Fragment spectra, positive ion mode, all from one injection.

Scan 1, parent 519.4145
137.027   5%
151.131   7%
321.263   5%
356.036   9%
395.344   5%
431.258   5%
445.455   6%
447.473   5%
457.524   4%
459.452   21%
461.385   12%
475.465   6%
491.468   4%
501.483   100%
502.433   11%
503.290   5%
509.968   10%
Tentative composition C31H55N2O4+. A better scan would help confirm this. Much of the strong signal is not assigned to this ion. Retention 2974 s.

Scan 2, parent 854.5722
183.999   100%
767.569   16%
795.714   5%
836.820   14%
Tentative composition C43H85NO13P+. A better scan would help confirm this. Retention 2955 s.
Assigned peaks: 183.999 C7H4O6+•

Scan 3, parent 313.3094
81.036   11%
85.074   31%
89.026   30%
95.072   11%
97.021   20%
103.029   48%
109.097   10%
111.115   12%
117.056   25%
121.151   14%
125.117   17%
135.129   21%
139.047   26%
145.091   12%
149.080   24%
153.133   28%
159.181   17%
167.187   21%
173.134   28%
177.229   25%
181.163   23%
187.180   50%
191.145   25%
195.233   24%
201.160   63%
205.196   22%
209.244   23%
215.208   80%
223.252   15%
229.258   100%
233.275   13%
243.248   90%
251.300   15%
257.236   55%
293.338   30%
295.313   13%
Tentative composition C20H41O2+. Much of the strong signal is not assigned to this ion. Retention 2953 s.

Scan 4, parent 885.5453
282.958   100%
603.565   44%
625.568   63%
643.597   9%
The ion is C45H83NaO13P+. Class: Glycerophospholipids. A better scan would help confirm this. Retention 2962 s.
Assigned peaks: 643.597 C41H80NaO3+

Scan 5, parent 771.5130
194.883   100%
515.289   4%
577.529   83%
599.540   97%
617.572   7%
Tentative composition C42H76O10P+. A better scan would help confirm this. Retention 2976 s.

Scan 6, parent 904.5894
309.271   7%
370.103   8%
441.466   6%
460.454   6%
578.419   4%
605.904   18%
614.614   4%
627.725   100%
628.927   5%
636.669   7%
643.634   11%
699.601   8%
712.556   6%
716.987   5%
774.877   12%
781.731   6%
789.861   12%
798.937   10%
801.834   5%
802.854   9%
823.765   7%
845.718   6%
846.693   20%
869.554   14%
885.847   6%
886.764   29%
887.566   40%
Tentative composition C47H87NO13P+. Much of the strong signal is not assigned to this ion. Retention 2982 s.

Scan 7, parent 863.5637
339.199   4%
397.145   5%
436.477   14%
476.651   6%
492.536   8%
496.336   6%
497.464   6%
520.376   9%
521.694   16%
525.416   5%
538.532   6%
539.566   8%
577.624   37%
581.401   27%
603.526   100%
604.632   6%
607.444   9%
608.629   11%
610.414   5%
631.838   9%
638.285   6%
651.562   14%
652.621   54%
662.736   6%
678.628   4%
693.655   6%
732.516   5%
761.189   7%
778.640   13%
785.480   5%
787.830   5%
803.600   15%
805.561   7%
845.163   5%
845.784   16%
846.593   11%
Ion C45H84O13P+, likely [M+H]+ of C45H83O13P; structure open. Retention 2960 s.

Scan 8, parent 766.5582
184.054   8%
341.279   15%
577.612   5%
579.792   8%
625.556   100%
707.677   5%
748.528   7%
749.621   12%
Tentative composition C40H81NO10P+. Retention 2966 s.

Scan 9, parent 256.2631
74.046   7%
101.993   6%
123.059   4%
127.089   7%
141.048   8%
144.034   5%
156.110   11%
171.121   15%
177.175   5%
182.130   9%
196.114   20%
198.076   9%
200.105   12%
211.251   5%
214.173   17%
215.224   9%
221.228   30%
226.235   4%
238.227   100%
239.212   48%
Tentative composition C16H34NO+. A better scan would help confirm this. Retention 2980 s.

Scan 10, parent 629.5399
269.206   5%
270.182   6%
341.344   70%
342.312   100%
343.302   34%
Tentative composition C41H71O4+. The selected precursor is its M+2 isotope peak. Retention 2985 s.

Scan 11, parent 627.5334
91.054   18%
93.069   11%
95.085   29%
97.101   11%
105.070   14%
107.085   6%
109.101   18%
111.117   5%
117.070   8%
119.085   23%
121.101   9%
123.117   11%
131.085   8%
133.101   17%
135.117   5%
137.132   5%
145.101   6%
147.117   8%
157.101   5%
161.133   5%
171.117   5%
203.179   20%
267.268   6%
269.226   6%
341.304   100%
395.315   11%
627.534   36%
Tentative composition C41H71O4+. Retention 2981 s.
Assigned peaks: 91.054 C7H7+; 93.069 C7H9+; 95.085 C7H11+; 97.101 C7H13+; 105.070 C8H9+; 107.085 C8H11+; 109.101 C8H13+; 111.117 C8H15+; 117.070 C9H9+; 119.085 C9H11+; 121.101 C9H13+; 123.117 C9H15+; 131.085 C10H11+; 133.101 C10H13+; 135.117 C10H15+; 137.132 C10H17+; 145.101 C11H13+; 147.117 C11H15+; 157.101 C12H13+; 161.133 C12H17+; 171.117 C13H15+; 203.179 C15H23+; 267.268 C18H35O+; 269.226 C20H29+; 341.304 C21H41O3+; 395.315 C24H43O4+; 627.534 C41H71O4+ precursor

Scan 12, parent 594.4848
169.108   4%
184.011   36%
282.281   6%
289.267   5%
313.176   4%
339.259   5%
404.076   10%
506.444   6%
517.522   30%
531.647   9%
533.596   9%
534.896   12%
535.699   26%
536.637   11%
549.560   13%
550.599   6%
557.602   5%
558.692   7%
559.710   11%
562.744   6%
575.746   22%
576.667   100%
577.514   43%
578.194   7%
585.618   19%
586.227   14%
The ion is C32H69NO6P+. A better scan would help confirm this. Much of the strong signal is not assigned to this ion. Retention 2979 s.

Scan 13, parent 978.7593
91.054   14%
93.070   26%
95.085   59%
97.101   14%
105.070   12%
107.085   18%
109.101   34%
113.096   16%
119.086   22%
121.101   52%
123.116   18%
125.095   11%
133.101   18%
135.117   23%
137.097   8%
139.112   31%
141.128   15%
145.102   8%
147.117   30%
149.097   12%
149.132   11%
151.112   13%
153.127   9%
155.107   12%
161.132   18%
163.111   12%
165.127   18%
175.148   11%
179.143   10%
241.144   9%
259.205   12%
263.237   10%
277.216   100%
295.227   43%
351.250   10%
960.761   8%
Ion C57H104NO11+, likely [M+NH4]+ of C57H100O11; structure open. Class: Glycerolipids. Retention 2971 s.
Assigned peaks: 91.054 C7H7+; 93.070 C7H9+; 95.085 C7H11+; 97.101 C7H13+; 105.070 C8H9+; 107.085 C8H11+; 109.101 C8H13+; 113.096 C7H13O+; 119.086 C9H11+; 121.101 C9H13+; 123.116 C9H15+; 125.095 C8H13O+; 133.101 C10H13+; 135.117 C10H15+; 137.097 C9H13O+; 139.112 C9H15O+; 141.128 C9H17O+; 145.102 C11H13+; 147.117 C11H15+; 149.097 C10H13O+; 149.132 C11H17+; 151.112 C10H15O+; 153.127 C10H17O+; 155.107 C9H15O2+; 161.132 C12H17+; 163.111 C11H15O+; 165.127 C11H17O+; 175.148 C13H19+; 179.143 C12H19O+; 241.144 C13H21O4+; 259.205 C18H27O+; 263.237 C18H31O+; 277.216 C18H29O2+; 295.227 C18H31O3+

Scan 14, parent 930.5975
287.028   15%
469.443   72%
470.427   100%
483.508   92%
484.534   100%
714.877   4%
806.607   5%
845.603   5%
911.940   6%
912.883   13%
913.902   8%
Tentative composition C49H87NO13P+. The selected precursor is its M+2 isotope peak. Retention 2964 s.

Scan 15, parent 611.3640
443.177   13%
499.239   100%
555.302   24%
Tentative composition C40H52O3P+. Class: Benzene and substituted derivatives. Retention 2995 s.
Candidates for C40H51O3P [M+H]+, with the chance of each: CC(C)(C)c1ccc(OP(Oc2ccc(-c3ccccc3)cc2)Oc2ccc(C(C)(C)C)cc2C(C)(C)C)c(C(C)(C)C)c1 (in silico) (0.10); something else (0.90)
Assigned peaks: 443.177 C28H28O3P+; 499.239 C32H36O3P+; 555.302 C36H44O3P+ loss of C4H8

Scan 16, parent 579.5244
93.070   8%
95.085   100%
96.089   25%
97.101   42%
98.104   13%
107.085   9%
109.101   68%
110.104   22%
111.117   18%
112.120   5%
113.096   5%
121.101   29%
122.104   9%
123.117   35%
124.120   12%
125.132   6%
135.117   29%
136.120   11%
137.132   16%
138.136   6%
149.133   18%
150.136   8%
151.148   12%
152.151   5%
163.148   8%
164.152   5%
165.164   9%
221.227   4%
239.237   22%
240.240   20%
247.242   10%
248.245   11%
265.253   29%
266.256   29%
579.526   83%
Fragments with one fitting formula: 165.164 C12H21+, 163.148 C12H19+, 151.148 C11H19+, 149.133 C11H17+, 137.132 C10H17+, 135.117 C10H15+, 125.132 C9H17+, 123.117 C9H15+, 121.101 C9H13+, 111.117 C8H15+, 109.101 C8H13+, 107.085 C8H11+, 97.101 C7H13+, 95.085 C7H11+, 93.070 C7H9+. Candidate ion formulas, none certain: C39H67N2O+ (score 0.08, explains 67%). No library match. Retention 2977 s.

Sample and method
Source: Homo sapiens
MS platform: LTQ Orbitrap Velos
Time: 18 hours
Material: Calu-3 2B4 cells
Treatment: MERS-CoV delta16 mutant infection
Method: lipidomics, positive mode
Project: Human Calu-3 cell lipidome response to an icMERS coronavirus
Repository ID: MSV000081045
